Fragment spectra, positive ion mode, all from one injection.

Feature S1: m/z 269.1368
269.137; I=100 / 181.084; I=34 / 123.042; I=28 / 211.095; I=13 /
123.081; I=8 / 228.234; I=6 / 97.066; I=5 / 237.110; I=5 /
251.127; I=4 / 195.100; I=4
C12H22NaO5+; most likely C12H22O5 as [M+Na]+. No structure assigned. This scan alone may not settle the call. (p = 0.83). It comes off at 14.7 min.
Assigned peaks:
97.066: C6H9O+
123.042: C5H8NaO2+
181.084: C8H14NaO3+ (C4H8O2 lost)
237.110: C11H18NaO4+ (CH4O lost)
251.127: C12H20NaO4+ (H2O lost)
269.137: C12H22NaO5+ precursor

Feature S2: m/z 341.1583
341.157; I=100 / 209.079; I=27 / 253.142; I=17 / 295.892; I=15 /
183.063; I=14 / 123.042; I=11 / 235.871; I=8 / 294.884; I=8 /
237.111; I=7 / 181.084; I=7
C15H26NaO7+; most likely C15H26O7 as [M+Na]+. No structure assigned. (p = 0.82). It comes off at 14.7 min.
Assigned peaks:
123.042: C5H8NaO2+
181.084: C8H14NaO3+
183.063: C7H12NaO4+
209.079: C9H14NaO4+
341.157: C15H26NaO7+ precursor

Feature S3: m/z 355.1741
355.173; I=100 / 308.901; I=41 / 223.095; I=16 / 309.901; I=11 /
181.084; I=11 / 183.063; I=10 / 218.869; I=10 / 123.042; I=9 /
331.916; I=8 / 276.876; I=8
C16H28NaO7+; most likely C16H28O7 as [M+Na]+. No structure assigned. (p = 0.86). It comes off at 14.7 min.
Assigned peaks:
123.042: C5H8NaO2+
181.084: C8H14NaO3+
183.063: C7H12NaO4+
223.095: C10H16NaO4+
355.173: C16H28NaO7+ precursor

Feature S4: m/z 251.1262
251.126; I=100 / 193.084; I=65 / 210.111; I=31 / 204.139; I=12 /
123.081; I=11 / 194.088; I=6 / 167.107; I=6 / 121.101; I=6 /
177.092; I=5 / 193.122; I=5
Tentative composition C12H20NaO4+. (p = 0.67). It comes off at 14.7 min.
Assigned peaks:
167.107: C10H15O2+ (C2H5NaO2 lost)
177.092: C11H13O2+ (CH7NaO2 lost)
193.084: C9H14NaO3+ (C3H6O lost)
251.126: C12H20NaO4+ precursor

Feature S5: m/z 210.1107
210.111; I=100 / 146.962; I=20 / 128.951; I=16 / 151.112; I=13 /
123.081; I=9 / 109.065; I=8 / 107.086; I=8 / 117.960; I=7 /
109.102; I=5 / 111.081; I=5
Not annotated. It comes off at 14.7 min.

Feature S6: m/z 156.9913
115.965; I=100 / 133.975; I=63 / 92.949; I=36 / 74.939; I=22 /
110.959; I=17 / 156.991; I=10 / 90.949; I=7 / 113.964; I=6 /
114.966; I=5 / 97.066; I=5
Reads as inorganic or metal-containing ion. (p = 0.80). It comes off at 14.7 min.

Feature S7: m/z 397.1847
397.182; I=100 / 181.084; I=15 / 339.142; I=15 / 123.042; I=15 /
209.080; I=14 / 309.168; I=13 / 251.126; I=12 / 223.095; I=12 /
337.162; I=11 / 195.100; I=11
C18H30NaO8+; most likely C18H30O8 as [M+Na]+. No structure assigned. This scan alone may not settle the call. (p = 0.84). It comes off at 14.7 min.
Assigned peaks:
123.042: C5H8NaO2+
181.084: C8H14NaO3+
251.126: C12H20NaO4+
337.162: C16H26NaO6+ (C2H4O2 lost)
397.182: C18H30NaO8+ precursor

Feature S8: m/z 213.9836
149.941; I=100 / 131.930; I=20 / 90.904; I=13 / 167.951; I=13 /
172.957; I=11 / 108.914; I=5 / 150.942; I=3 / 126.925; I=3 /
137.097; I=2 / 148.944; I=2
Reads as inorganic or metal-containing ion. (p = 0.80). It comes off at 14.8 min.

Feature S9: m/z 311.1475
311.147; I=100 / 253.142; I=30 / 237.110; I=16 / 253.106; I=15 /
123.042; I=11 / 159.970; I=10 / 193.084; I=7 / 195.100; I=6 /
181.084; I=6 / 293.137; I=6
C14H24NaO6+; most likely C14H24O6 as [M+Na]+. No structure assigned. (p = 0.89). It comes off at 14.8 min.
Assigned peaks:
123.042: C5H8NaO2+
181.084: C8H14NaO3+
193.084: C9H14NaO3+
195.100: C9H16NaO3+
293.137: C14H22NaO5+ (H2O lost)
311.147: C14H24NaO6+ precursor

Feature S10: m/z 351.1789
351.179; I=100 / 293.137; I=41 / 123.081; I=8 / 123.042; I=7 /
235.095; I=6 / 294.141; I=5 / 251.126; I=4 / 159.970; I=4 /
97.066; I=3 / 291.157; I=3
C17H28NaO6+; most likely C17H28O6 as [M+Na]+. No structure assigned. (p = 0.80). It comes off at 14.8 min.
Assigned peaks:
97.066: C6H9O+
123.042: C5H8NaO2+
235.095: C11H16NaO4+
291.157: C15H24NaO4+ (C2H4O2 lost)
351.179: C17H28NaO6+ precursor

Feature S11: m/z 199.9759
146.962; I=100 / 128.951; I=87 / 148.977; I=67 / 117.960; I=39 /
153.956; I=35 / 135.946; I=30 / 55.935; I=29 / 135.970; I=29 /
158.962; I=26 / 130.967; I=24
Reads as inorganic or metal-containing ion. (p = 0.80). It comes off at 14.8 min.

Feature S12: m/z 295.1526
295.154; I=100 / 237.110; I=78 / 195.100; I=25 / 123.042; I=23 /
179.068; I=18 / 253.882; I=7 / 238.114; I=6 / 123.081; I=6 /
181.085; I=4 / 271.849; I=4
Tentative composition C14H24NaO5+. (p = 0.54). It comes off at 14.8 min.
Assigned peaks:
123.042: C5H8NaO2+
179.068: C8H12NaO3+
195.100: C9H16NaO3+
295.154: C14H24NaO5+ precursor

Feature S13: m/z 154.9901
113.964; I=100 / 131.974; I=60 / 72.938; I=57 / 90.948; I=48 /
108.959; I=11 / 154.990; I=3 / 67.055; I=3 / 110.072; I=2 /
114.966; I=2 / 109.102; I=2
Reads as inorganic or metal-containing ion. (p = 0.80). It comes off at 14.8 min.

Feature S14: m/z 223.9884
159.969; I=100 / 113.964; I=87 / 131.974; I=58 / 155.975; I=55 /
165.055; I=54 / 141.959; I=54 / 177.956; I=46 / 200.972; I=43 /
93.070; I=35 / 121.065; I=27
Reads as inorganic or metal-containing ion. (p = 0.80). It comes off at 14.9 min.

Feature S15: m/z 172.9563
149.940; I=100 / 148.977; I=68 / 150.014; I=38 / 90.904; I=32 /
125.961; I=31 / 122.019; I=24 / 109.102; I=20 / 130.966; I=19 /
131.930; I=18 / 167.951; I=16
Reads as inorganic or metal-containing ion. (p = 0.80). It comes off at 14.9 min.

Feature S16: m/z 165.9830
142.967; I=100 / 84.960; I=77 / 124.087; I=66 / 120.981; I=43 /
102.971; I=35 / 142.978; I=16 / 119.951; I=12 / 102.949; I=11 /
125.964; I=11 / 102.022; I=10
Reads as inorganic or metal-containing ion. (p = 0.80). It comes off at 15.0 min.

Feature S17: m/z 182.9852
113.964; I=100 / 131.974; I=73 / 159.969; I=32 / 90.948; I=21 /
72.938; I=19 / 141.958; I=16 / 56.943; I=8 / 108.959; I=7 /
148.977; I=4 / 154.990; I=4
Reads as inorganic or metal-containing ion. (p = 0.80). It comes off at 15.0 min.

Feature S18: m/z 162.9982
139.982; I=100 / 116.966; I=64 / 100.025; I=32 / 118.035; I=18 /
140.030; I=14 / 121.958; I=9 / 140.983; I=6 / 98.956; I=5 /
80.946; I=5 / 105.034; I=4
Reads as inorganic or metal-containing ion. (p = 0.80). It comes off at 15.1 min.

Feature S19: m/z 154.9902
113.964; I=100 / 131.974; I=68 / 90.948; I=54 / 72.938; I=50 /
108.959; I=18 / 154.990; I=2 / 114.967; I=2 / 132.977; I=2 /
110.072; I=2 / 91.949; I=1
Reads as inorganic or metal-containing ion. (p = 0.80). It comes off at 15.2 min.

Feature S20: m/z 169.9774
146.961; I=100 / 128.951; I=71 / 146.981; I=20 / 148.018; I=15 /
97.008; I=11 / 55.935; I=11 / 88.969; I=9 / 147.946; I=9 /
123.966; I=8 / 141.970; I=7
Reads as inorganic or metal-containing ion. (p = 0.80). It comes off at 15.2 min.

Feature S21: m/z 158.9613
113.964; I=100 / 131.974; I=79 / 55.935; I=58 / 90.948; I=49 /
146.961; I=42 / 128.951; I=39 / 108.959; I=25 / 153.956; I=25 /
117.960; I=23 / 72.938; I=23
Reads as inorganic or metal-containing ion. (p = 0.80). It comes off at 15.3 min.

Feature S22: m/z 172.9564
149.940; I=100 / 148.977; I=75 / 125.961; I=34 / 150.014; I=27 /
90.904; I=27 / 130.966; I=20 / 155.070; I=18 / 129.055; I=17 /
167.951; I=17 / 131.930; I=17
Reads as inorganic or metal-containing ion. (p = 0.80). It comes off at 15.4 min.

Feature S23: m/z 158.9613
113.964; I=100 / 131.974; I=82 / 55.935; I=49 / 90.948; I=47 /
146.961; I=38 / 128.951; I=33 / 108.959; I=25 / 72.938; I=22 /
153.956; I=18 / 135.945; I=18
Reads as inorganic or metal-containing ion. (p = 0.80). It comes off at 15.7 min.

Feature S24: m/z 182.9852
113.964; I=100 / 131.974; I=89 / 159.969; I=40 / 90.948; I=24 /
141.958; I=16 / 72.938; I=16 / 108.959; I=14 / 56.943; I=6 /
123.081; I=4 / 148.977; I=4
Reads as inorganic or metal-containing ion. (p = 0.80). It comes off at 15.9 min.

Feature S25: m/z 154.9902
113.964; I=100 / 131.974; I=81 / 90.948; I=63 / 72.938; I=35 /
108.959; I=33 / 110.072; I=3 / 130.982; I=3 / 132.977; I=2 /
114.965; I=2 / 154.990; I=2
Reads as inorganic or metal-containing ion. (p = 0.80). It comes off at 15.9 min.

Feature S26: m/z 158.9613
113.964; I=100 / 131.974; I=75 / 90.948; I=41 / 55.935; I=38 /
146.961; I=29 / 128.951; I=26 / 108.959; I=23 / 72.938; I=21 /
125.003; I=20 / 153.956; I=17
Reads as inorganic or metal-containing ion. (p = 0.80). It comes off at 16.0 min.

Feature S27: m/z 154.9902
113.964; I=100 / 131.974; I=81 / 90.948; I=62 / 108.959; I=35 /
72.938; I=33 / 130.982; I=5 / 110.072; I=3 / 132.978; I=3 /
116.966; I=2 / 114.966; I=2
Reads as inorganic or metal-containing ion. (p = 0.80). It comes off at 16.2 min.

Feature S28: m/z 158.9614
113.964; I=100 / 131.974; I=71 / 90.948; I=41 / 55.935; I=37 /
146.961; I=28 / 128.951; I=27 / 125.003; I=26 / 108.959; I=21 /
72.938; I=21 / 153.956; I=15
Reads as inorganic or metal-containing ion. (p = 0.80). It comes off at 16.4 min.

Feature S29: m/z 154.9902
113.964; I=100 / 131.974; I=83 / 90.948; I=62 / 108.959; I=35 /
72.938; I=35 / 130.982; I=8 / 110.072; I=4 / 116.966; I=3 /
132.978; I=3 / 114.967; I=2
Reads as inorganic or metal-containing ion. (p = 0.80). It comes off at 16.6 min.

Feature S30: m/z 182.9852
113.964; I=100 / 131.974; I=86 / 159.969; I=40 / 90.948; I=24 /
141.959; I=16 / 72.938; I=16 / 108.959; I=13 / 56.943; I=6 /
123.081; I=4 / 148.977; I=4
Reads as inorganic or metal-containing ion. (p = 0.80). It comes off at 16.9 min.

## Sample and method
Listed for the study as a whole: Synechococcus, environmental samples
Mass spectrometer: Q Exactive
Method: Pos mode, MS2
Title: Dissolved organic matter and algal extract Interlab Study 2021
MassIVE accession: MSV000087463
